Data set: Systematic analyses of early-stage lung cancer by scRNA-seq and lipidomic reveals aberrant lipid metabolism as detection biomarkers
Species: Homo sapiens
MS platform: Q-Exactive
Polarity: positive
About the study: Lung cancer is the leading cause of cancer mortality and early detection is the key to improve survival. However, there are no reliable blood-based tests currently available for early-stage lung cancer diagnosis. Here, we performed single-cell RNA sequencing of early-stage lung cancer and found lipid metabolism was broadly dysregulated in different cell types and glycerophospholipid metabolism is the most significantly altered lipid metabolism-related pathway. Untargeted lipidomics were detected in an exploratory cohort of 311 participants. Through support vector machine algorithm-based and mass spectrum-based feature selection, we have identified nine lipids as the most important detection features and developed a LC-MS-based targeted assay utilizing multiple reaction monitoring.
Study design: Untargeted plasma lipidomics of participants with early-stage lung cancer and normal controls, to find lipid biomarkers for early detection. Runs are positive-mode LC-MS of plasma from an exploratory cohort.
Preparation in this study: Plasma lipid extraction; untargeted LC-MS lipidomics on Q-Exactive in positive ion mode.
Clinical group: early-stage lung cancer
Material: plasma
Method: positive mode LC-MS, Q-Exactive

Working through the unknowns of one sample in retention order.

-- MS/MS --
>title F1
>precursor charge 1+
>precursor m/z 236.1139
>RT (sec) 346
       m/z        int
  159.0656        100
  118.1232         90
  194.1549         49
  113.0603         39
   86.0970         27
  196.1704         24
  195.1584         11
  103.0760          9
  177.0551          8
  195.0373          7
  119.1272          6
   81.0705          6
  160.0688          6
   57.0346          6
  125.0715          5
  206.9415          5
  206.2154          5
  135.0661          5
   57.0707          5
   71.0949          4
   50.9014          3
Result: Ion formula probably C9H18NO6+.
Peak formulas, by exact mass: 57.0346: C3H5O+; 57.0707: C4H9+; 81.0705: C6H9+; 103.0760: C5H11O2+; 113.0603: C6H9O2+; 135.0661: C5H11O4+; 159.0656: C7H11O4+ (loss of C2H7NO2)

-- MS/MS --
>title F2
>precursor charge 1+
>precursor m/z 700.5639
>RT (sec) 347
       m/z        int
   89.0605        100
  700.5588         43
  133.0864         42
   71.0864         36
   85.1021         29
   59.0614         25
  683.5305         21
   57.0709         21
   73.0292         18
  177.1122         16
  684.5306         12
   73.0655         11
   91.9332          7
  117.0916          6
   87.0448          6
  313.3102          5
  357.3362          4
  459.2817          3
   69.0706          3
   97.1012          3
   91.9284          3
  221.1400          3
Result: [M+NH4]+ of C36H74O11; a weak lead is CCCCCCCCCCCCCCCCOCCOCCOCCOCCOCCOCCOCCOCCOCCOCCO or something close to it. Likely class: Organooxygen compounds.
Chance of each structure for C36H74O11 [M+NH4]+: 0.53 CCCCCCCCCCCCCCCCOCCOCCOCCOCCOCCOCCOCCOCCOCCOCCO; 0.47 not listed
Peak formulas, by exact mass: 57.0709: C4H9+; 71.0864: C5H11+; 73.0292: C3H5O2+; 73.0655: C4H9O+; 85.1021: C6H13+; 87.0448: C4H7O2+; 89.0605: C4H9O2+; 117.0916: C6H13O2+; 133.0864: C6H13O3+; 177.1122: C8H17O4+; 313.3102: C20H41O2+; 357.3362: C22H45O3+; 683.5305: C36H75O11+ (loss of NH3); 684.5306: C35H74NO11+ (loss of CH4); 700.5588: C36H78NO11+ precursor

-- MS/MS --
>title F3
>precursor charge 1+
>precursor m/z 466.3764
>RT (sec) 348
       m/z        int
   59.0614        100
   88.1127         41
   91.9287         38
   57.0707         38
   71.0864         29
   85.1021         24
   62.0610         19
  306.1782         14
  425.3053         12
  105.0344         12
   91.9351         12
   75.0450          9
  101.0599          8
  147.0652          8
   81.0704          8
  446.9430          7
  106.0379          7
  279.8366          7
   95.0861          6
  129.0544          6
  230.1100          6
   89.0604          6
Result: By mass alone: 95.0861 C7H11+, 89.0604 C4H9O2+, 88.1127 C5H14N+, 85.1021 C6H13+, 81.0704 C6H9+, 75.0450 C3H7O2+, 71.0864 C5H11+, 62.0610 C2H8NO+, 59.0614 C2H7N2+, 57.0707 C4H9+.

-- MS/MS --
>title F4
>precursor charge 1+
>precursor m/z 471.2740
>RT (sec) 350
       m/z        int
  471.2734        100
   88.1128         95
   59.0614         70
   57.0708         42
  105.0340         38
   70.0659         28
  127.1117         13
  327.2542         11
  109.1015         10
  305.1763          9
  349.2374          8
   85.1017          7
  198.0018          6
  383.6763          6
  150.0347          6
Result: By mass alone: 109.1015 C8H13+, 88.1128 C5H14N+, 85.1017 C6H13+, 70.0659 C4H8N+, 59.0614 C2H7N2+, 57.0708 C4H9+.

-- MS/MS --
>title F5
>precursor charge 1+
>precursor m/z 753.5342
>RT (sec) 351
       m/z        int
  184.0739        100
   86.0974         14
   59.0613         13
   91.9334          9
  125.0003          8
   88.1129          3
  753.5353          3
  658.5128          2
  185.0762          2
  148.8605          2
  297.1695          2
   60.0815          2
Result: By mass alone: 86.0974 C5H12N+, 59.0613 C2H7N2+.

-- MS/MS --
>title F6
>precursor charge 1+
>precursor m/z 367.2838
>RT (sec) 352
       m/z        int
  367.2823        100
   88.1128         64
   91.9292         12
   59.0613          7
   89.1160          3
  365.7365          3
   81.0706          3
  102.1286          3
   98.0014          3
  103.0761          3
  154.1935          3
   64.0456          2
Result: By mass alone: 88.1128 C5H14N+, 59.0613 C2H7N2+.

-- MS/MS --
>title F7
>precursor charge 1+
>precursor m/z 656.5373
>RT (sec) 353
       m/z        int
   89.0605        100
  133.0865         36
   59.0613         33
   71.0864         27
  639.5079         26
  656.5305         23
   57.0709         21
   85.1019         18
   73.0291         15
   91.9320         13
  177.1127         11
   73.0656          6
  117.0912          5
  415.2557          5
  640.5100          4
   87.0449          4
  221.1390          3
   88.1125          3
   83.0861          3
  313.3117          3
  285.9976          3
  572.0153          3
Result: By mass alone: 89.0605 C4H9O2+, 85.1019 C6H13+, 73.0291 C3H5O2+, 71.0864 C5H11+, 59.0613 C2H7N2+, 57.0709 C4H9+.

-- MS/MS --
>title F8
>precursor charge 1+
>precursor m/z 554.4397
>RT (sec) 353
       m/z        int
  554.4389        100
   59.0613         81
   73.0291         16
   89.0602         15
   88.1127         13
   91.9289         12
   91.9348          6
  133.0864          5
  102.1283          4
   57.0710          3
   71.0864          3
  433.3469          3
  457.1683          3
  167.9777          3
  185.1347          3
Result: By mass alone: 102.1283 C6H16N+, 89.0602 C4H9O2+, 88.1127 C5H14N+, 73.0291 C3H5O2+, 59.0613 C2H7N2+.

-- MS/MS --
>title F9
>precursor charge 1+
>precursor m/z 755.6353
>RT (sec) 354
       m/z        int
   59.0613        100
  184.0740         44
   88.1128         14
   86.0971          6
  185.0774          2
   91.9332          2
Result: By mass alone: 88.1128 C5H14N+, 86.0971 C5H12N+, 59.0613 C2H7N2+.

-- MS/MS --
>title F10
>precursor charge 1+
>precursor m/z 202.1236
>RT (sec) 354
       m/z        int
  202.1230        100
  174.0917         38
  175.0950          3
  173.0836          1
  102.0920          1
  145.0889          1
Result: Tentatively 6-ethoxy-2,4-dimethylquinoline, CCOc1ccc2nc(C)cc(C)c2c1 (C13H15NO, [M+H]+). Likely class: Quinolines and derivatives.
Chance of each structure for C13H15NO [M+H]+: 0.67 6-ethoxy-2,4-dimethylquinoline, CCOc1ccc2nc(C)cc(C)c2c1; 0.33 not listed
Peak formulas, by exact mass: 174.0917: C11H12NO+ (loss of C2H4); 202.1230: C13H16NO+ precursor

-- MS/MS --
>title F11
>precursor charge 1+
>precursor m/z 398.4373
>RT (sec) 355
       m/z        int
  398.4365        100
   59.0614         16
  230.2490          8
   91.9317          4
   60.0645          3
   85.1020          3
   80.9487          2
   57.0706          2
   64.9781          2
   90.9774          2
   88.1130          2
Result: By mass alone: 88.1130 C5H14N+, 85.1020 C6H13+, 59.0614 C2H7N2+, 57.0706 C4H9+.

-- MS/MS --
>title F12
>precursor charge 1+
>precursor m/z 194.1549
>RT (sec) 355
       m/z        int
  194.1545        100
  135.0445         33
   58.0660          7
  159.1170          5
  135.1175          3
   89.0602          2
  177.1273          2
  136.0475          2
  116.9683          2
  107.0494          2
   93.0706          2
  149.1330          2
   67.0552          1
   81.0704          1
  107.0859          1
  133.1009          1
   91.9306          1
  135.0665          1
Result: C12H20NO+; most likely C12H19NO as [M+H]+. No structure assigned.

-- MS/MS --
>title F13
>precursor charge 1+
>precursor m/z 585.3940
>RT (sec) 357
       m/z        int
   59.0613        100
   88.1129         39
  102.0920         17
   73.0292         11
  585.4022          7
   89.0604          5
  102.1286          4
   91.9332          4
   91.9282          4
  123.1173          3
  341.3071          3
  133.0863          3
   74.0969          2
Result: By mass alone: 88.1129 C5H14N+, 73.0292 C3H5O2+, 59.0613 C2H7N2+.

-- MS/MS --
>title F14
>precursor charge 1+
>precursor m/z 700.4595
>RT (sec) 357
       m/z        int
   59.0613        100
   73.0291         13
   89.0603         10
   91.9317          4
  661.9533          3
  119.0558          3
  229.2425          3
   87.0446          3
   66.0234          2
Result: By mass alone: 89.0603 C4H9O2+, 73.0291 C3H5O2+, 59.0613 C2H7N2+.

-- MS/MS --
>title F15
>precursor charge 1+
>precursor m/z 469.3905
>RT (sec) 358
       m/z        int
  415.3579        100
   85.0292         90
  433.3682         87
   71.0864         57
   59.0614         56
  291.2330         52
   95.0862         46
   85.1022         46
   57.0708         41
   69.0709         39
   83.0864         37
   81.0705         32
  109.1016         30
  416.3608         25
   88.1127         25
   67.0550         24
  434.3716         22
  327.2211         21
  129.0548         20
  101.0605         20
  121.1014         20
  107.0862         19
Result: Ion formula probably C28H53O5+. This scan alone may not settle the call.
Peak formulas, by exact mass: 57.0708: C4H9+; 67.0550: C5H7+; 69.0709: C5H9+; 71.0864: C5H11+; 81.0705: C6H9+; 83.0864: C6H11+; 85.0292: C4H5O2+; 85.1022: C6H13+; 95.0862: C7H11+; 101.0605: C5H9O2+; 107.0862: C8H11+; 109.1016: C8H13+; 121.1014: C9H13+; 129.0548: C6H9O3+; 327.2211: C18H31O5+; 415.3579: C28H47O2+ (loss of 3 H2O); 433.3682: C28H49O3+ (loss of 2 H2O)

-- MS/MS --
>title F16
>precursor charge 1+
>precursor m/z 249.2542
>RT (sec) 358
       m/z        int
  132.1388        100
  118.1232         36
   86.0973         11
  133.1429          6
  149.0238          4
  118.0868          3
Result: By mass alone: 132.1388 C7H18NO+, 118.1232 C6H16NO+.

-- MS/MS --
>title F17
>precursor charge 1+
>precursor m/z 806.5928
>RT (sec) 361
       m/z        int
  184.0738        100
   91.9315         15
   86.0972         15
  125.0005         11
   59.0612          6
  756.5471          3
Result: Tentatively the lipid PC 35:1;O2 (C43H84NO10P, [M+H]+).
Peak formulas, by exact mass: 86.0972: C5H12N+; 125.0005: C2H6O4P+; 184.0738: C5H15NO4P+

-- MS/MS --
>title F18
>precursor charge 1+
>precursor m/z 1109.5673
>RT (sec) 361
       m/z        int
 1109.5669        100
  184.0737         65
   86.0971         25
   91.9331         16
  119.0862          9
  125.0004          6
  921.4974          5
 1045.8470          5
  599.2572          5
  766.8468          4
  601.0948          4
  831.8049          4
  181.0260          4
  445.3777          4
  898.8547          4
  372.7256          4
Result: By mass alone: 119.0862 C9H11+, 86.0971 C5H12N+.

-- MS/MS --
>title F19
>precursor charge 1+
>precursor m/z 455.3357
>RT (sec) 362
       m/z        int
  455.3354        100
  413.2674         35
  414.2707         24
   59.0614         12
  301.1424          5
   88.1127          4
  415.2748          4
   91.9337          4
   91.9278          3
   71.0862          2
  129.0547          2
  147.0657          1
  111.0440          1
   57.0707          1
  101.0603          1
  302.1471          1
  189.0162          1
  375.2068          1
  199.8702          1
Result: Ion formula probably C24H48NaO6+. This ion alone may not settle the call.

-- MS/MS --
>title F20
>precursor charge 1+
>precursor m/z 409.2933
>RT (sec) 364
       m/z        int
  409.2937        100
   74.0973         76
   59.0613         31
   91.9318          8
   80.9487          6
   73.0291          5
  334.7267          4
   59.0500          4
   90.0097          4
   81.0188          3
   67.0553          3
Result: By mass alone: 74.0973 C4H12N+, 73.0291 C3H5O2+, 59.0613 C2H7N2+, 59.0500 C3H7O+.

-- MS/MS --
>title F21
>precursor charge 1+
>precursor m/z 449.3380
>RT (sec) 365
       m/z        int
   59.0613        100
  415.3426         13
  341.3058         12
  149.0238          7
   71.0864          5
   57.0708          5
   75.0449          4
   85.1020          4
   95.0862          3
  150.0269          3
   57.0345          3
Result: Candidate ion formulas, none certain: C26H45N2O4+ (83% of fragment height). Top candidate: [M+H]+ of C26H44N2O4. If C26H45N2O4+: fragment formulas: 341.3058 C21H41O3+, 149.0238 C8H5O3+, 75.0449 C3H7O2+, 71.0864 C5H11+, 59.0613 C2H7N2+, 57.0708 C4H9+.

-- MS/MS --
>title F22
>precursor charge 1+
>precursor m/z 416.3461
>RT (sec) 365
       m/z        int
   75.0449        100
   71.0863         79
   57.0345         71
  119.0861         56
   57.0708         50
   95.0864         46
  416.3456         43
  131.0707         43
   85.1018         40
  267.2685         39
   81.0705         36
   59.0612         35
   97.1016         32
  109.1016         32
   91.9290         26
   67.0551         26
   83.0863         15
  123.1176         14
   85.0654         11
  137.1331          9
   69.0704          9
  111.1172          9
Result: Ion formula probably C24H47O5+.
